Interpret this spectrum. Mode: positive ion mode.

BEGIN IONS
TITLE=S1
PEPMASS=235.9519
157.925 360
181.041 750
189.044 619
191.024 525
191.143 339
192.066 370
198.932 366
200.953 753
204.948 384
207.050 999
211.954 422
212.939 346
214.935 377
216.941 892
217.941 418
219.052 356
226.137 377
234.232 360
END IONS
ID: Neutral losses: H2O to 217.941. No formula scored well. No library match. Eluted at 2.1 min.

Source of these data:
Instrument: maXis
Sample metadata: run type: pooled QC; method: C18 reverse phase, ESI positive, maXis
Data set: Shiseido skin samples
Accession: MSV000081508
